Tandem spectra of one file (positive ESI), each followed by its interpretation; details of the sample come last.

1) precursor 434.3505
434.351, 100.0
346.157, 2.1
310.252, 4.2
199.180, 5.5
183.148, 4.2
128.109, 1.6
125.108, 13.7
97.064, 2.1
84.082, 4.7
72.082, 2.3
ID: Low-mass fragments fit 125.108 C7H13N2+, 84.082 C5H10N+, 72.082 C4H10N+. Formula: undetermined. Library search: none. Retention time: 269 s.

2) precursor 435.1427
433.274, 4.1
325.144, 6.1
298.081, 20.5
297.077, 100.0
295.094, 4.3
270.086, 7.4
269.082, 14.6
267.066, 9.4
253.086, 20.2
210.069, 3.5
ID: Reads as metal adduct ion. Retention time: 297 s.

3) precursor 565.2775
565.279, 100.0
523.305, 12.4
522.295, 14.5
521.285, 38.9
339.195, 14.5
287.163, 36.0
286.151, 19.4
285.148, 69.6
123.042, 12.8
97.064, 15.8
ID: Best ion formula, uncertain: C31H42NaO8+. Retention time: 271 s.
Chance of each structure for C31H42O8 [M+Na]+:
Calbistrin C, CC(C=CC=C(C)C(O)C(C)C(=O)OC1CC(C)C=C2C=CC(C)(O)C(C)(C(=O)CCO)C21)=CC=CC(=O)O: 43%
something else: 57%
Annotated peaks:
287.163 = C16H24NaO3+
521.285 = C30H42NaO6+
565.279 = C31H42NaO8+ precursor

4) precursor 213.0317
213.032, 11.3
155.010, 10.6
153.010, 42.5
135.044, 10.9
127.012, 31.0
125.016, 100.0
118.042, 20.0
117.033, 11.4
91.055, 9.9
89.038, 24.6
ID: C10H10ClO3+; most likely C10H9ClO3 as [M+H]+. No structure assigned. Retention time: 165 s.
Annotated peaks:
89.038 = C7H5+
91.055 = C7H7+
117.033 = C8H5O+
125.016 = C7H6Cl+
135.044 = C8H7O2+
153.010 = C8H6ClO+
213.032 = C10H10ClO3+ precursor

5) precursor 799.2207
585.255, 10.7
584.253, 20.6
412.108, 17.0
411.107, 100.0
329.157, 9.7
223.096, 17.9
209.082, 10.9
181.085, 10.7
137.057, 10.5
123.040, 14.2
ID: Composition C40H40NaO16+; not identified further. This scan alone may not settle the call. Retention time: 254 s.
Annotated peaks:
585.255 = C35H37O8+

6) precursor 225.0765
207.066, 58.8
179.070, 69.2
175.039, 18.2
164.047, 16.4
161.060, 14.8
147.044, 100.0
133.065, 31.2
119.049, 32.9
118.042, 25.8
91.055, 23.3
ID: C11H13O5+; most likely C11H12O5 as [M+H]+. No structure assigned. This scan alone may not settle the call. Retention time: 189 s.
Annotated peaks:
91.055 = C7H7+
119.049 = C8H7O+
133.065 = C9H9O+
147.044 = C9H7O2+
161.060 = C10H9O2+
175.039 = C10H7O3+
179.070 = C10H11O3+
207.066 = C11H11O4+

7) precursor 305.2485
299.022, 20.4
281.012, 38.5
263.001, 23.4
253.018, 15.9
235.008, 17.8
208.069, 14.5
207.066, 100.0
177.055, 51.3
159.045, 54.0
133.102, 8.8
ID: Best ion formula, uncertain: C20H33O2+. Much of the strong signal is not assigned to this ion. Retention time: 239 s.

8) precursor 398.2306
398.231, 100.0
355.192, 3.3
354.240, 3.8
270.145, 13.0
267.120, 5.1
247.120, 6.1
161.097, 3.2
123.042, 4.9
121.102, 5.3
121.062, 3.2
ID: C22H33NNaO4+; most likely C22H33NO4 as [M+Na]+. No structure assigned. This ion alone may not settle the call. Retention time: 237 s.
Annotated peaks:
121.062 = C6H10NaO+
121.102 = C9H13+
161.097 = C11H13O+
270.145 = C15H21NNaO2+
354.240 = C21H33NNaO2+
355.192 = C20H28NaO4+
398.231 = C22H33NNaO4+ precursor

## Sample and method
Instrument: impact HD
Method: LC-MS/MS, Bruker impact HD
Run type: blank
Study: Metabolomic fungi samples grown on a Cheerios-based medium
Keywords: Metabolomic, fungi, Microbes, Cheerios
MassIVE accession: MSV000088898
